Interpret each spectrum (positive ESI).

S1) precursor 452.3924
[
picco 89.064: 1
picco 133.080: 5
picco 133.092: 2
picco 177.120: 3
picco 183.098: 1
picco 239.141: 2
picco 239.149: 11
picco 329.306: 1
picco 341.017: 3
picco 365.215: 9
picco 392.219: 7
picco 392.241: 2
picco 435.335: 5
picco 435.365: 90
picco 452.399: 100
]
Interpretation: Tentative composition C24H54NO6+. This spectrum alone may not be enough to confirm it. RT = 157 s.
Candidates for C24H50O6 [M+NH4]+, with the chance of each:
- 20% CCCCCCCCCCCCCCOCCOCCOCCOCCOCCO
- 80% none of these

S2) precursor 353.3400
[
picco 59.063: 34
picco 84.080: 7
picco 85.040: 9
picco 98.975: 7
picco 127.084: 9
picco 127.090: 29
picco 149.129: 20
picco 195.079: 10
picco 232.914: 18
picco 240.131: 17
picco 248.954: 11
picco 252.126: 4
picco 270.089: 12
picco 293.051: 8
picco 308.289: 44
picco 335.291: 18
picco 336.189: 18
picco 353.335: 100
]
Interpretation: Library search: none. Formula: undetermined. Fragments with one fitting formula: 85.040 C3H5N2O+, 84.080 C5H10N+. Commonly read as 84.080 (lysine or pipecolate immonium), though other structures fit. RT = 160 s

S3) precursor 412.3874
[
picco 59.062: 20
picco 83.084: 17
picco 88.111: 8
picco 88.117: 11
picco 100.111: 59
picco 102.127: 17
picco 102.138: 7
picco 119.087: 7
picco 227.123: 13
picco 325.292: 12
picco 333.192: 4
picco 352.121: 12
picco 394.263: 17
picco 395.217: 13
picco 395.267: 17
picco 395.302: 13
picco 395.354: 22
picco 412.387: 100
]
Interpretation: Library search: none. Formula: undetermined. Fragments with one fitting formula: 119.087 C9H11+, 102.127 C6H16N+, 100.111 C6H14N+, 83.084 C6H11+. RT = 160 s

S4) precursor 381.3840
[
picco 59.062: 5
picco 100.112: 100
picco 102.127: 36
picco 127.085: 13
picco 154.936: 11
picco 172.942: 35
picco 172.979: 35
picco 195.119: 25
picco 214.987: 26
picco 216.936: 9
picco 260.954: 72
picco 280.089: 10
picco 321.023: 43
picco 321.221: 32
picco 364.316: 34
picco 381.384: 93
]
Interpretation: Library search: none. Formula: undetermined. Fragments with one fitting formula: 102.127 C6H16N+, 100.112 C6H14N+. RT = 162 s

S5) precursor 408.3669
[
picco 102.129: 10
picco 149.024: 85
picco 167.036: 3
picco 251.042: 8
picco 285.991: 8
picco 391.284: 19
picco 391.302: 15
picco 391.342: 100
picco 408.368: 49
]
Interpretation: Tentatively 2-[2-[2-(2-tetradecoxyethoxy)ethoxy]ethoxy]ethanol, CCCCCCCCCCCCCCOCCOCCOCCOCCO or a related isomer (C22H46O5, [M+NH4]+). RT = 162 s

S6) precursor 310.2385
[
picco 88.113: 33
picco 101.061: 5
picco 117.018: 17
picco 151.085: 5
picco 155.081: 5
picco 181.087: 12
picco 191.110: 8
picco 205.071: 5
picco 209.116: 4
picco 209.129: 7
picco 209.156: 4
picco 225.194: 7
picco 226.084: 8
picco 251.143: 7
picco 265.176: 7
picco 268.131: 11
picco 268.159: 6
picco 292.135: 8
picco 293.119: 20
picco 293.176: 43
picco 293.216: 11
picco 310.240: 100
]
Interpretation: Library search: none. Formula: undetermined. Fragments with one fitting formula: 101.061 C5H9O2+, 88.113 C5H14N+. RT = 165 s

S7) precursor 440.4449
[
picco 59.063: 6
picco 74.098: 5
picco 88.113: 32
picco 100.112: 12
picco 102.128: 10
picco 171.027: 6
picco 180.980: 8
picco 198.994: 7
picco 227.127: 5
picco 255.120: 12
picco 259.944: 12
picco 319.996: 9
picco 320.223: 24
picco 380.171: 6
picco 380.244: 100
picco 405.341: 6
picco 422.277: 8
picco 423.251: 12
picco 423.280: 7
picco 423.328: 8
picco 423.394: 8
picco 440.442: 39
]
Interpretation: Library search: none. Formula: undetermined. Fragments with one fitting formula: 102.128 C6H16N+, 100.112 C6H14N+, 88.113 C5H14N+. RT = 166 s

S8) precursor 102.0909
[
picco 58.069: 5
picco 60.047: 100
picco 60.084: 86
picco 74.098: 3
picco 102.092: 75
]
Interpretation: Tentative composition C5H12NO+. RT = 166 s

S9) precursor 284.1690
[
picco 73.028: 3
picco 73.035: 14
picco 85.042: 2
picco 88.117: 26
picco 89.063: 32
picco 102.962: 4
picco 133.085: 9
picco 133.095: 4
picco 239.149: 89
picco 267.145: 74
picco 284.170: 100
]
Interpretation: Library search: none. Formula: undetermined. Mass differences fit NH3 to 267.145, CH3NO to 239.149. RT = 169 s

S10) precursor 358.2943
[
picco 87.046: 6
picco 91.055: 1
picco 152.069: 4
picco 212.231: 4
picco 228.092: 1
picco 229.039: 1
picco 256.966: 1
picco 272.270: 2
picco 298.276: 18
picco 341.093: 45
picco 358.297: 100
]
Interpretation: Tentative composition C20H40NO4+. RT = 170 s

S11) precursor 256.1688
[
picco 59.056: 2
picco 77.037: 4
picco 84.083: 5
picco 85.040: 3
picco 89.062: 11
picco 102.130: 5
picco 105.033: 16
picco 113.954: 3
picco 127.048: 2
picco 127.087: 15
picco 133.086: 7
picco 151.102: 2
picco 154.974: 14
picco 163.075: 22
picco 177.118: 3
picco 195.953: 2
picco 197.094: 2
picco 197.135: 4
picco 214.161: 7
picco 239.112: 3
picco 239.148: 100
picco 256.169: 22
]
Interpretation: Tentative composition C17H22NO+. This spectrum alone may not be enough to confirm it. Much of the strong signal is not assigned to this ion. RT = 172 s

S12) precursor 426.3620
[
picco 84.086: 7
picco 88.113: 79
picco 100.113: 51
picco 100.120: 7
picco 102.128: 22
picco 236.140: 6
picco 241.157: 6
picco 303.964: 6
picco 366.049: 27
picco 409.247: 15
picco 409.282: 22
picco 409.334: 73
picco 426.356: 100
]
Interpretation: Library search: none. Formula: undetermined. Fragments with one fitting formula: 102.128 C6H16N+, 100.113 C6H14N+, 88.113 C5H14N+. RT = 173 s

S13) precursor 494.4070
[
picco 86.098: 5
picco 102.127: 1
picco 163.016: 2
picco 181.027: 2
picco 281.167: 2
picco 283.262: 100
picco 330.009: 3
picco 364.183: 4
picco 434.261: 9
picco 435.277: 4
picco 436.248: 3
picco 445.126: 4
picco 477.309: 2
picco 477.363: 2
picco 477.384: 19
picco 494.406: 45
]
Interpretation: Tentative composition C26H56NO7+. A better scan would help confirm this. RT = 173 s

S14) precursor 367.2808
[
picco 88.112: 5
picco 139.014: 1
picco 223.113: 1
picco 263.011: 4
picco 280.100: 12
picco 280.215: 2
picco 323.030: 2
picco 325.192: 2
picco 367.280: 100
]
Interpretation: Ion formula C20H40NaO4+; adduct and structure open. This ion alone may not settle the call. RT = 174 s

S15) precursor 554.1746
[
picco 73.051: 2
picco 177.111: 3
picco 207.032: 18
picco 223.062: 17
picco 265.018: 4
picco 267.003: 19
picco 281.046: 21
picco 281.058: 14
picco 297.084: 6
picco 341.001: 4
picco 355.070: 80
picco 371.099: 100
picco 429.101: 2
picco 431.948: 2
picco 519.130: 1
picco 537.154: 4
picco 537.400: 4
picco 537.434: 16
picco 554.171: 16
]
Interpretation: Reads as siloxane background ion. RT = 175 s

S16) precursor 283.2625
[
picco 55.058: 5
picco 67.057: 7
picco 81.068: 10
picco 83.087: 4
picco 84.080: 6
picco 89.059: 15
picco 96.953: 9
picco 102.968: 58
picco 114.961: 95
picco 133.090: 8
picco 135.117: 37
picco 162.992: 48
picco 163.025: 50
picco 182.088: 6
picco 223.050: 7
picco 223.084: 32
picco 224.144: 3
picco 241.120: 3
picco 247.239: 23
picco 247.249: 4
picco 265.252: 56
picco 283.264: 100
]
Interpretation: Main product ions: 265.252 C18H33O+, 135.117 C10H15+. Tentative composition C18H35O2+. RT = 177 s

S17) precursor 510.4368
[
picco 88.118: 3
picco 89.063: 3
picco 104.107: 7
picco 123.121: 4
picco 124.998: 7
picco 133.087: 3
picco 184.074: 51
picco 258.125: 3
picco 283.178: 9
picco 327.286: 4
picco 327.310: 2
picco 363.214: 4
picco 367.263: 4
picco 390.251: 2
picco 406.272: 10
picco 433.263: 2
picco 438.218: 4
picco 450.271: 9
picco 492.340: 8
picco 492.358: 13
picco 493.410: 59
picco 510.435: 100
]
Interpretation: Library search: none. Formula: undetermined. Mass differences fit NH3 to 493.410. Fragments with one fitting formula: 104.107 C5H14NO+. RT = 179 s

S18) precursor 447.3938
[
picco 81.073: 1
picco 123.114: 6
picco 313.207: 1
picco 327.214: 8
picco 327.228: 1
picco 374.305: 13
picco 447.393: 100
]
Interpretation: Tentative composition C28H51N2O2+. RT = 181 s

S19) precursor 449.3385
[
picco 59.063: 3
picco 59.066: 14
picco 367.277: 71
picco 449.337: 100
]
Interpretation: Tentative composition C26H45N2O4+. This ion alone may not settle the call. RT = 181 s

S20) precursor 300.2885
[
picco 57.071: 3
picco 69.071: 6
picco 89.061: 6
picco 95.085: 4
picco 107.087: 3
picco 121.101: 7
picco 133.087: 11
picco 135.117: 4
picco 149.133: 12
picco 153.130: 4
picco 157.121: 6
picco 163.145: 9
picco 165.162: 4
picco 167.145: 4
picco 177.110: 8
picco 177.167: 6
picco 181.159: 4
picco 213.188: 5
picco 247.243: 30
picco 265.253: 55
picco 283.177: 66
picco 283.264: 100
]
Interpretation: Fragments: 283.264 C18H35O2+, 265.253 C18H33O+, 247.243 C18H31+. A weak lead: FA 18:1, C18H34O2, [M+NH4]+. RT = 182 s

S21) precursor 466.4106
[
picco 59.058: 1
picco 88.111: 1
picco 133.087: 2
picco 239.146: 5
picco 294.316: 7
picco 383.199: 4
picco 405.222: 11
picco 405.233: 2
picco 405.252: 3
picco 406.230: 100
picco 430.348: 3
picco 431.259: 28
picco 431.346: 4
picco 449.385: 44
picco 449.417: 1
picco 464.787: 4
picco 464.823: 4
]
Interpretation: Tentative composition C25H56NO6+. A better scan would help confirm this. RT = 184 s

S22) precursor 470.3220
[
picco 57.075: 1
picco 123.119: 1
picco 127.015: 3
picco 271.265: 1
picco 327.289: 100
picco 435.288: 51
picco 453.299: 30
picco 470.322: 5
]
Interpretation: Fragments: 453.299 C22H46O7P+, 435.288 C22H44O6P+, 327.289 C20H39O3+. Likely formula C22H45O7P ([M+NH4]+, ion C22H49NO7P+). RT = 189 s.
Candidates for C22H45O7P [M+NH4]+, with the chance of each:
- 14% CCCCCCCCCCCCCCCCC(=O)OCC(O)COP(=O)(OC)OC (in silico)
- 5% CCCCCCCCCCCCCCCCC(=O)OCC(O)COP(=O)(O)OCC (in silico)
- 81% none of these

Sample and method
Sample origin: Homo sapiens
Study design: Study of how chronic exercise training and an acute exercise session affect metabolic risk factors and adipose tissue in overweight adults. Adipose tissue was sampled before and one hour after a 1 h exercise session. Pooled plasma, lipid standards and experiment pools serve as controls.
Sample metadata: treatment: before acute exercise; method: QTOF positive mode; material: subcutaneous adipose tissue
Dataset: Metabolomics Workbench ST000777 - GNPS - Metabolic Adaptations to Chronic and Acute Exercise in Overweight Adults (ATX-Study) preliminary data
Keywords: Metabolomics Workbench, ST000777, MS analysis
Accession: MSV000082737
